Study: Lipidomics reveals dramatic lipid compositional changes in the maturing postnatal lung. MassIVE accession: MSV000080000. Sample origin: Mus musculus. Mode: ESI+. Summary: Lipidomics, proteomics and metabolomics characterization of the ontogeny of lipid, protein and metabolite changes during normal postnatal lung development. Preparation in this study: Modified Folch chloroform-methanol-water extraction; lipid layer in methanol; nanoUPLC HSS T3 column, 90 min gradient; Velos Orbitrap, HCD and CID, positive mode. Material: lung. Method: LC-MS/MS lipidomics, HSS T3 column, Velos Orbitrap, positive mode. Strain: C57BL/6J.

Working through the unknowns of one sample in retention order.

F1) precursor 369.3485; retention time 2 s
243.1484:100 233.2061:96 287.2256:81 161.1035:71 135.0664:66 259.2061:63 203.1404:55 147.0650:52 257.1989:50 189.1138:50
Composition C27H45+; not identified further. This scan alone may not settle the call. Much of the strong signal is not assigned to this ion.

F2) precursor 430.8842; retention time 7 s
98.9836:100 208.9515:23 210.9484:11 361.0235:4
Likely inorganic or metal-containing ion.

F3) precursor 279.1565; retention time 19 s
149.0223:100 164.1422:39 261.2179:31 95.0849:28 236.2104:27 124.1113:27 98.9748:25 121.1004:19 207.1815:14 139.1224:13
Likely formula C16H22O4 ([M+H]+, ion C16H23O4+).

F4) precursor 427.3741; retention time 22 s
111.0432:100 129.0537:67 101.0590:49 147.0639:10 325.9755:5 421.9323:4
Likely formula C26H50O4 ([M+H]+, ion C26H51O4+). Likely class: Fatty Acyls.
Candidates for C26H50O4 [M+H]+, with the chance of each: bis(8-methylnonyl) hexanedioate, CC(C)CCCCCCCOC(=O)CCCCC(=O)OCCCCCCCC(C)C, p=0.21; didecyl hexanedioate, CCCCCCCCCCOC(=O)CCCCC(=O)OCCCCCCCCCC, p=0.08; bis(5-methyl-2-propan-2-ylhexyl) hexanedioate, CC(C)CCC(COC(=O)CCCCC(=O)OCC(CCC(C)C)C(C)C)C(C)C, p=0.03; none of these, p=0.68
Fragment ions: 147.0639 = C6H11O4+; 129.0537 = C6H9O3+; 111.0432 = C6H7O2+; 101.0590 = C5H9O2+

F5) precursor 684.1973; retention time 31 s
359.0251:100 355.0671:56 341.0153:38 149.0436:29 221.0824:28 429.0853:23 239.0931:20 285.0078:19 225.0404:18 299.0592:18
Likely siloxane background ion.

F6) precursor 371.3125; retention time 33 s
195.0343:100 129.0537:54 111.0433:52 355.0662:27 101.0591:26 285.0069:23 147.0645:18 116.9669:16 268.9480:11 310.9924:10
Composition C22H43O4+; not identified further. Much of the strong signal is not assigned to this ion.

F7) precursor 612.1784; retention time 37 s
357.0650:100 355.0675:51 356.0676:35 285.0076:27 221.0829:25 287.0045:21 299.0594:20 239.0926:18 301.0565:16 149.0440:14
Likely siloxane background ion.

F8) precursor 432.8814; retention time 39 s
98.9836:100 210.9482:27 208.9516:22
Likely inorganic or metal-containing ion.

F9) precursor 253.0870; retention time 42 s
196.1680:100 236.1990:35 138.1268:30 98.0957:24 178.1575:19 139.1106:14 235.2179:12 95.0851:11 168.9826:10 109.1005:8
Fragments with one fitting formula: 139.1106 C9H15O+, 109.1005 C8H13+, 95.0851 C7H11+.

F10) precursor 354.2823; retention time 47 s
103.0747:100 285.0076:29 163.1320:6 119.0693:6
Ion formula probably C17H40NO6+. Likely class: Organooxygen compounds.
Candidates for C17H36O6 [M+NH4]+, with the chance of each: CCCCOCCOCCOCOCCOCCOCCCC, p=0.31; none of these, p=0.69
Fragment ions: 163.1320 = C8H19O3+; 119.0693 = C5H11O3+; 103.0747 = C5H11O2+

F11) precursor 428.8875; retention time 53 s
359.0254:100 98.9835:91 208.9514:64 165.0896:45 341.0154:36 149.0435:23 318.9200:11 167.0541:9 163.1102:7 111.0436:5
Composition C9H16Cl6O4P+; not identified further.

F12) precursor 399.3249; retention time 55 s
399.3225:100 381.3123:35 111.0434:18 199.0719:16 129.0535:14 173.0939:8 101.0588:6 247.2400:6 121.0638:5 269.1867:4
Fragments with one fitting formula: 129.0535 C6H9O3+, 121.0638 C8H9O+, 111.0434 C6H7O2+, 101.0588 C5H9O2+.

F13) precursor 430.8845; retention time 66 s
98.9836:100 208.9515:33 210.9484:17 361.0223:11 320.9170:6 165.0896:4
Likely inorganic or metal-containing ion.

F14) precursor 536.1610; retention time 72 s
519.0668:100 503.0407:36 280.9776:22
Likely siloxane background ion. This scan alone may not settle the call.

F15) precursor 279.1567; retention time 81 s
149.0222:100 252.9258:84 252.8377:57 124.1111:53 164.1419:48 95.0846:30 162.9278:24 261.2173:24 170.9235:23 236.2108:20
Likely formula C16H22O4 ([M+H]+, ion C16H23O4+).
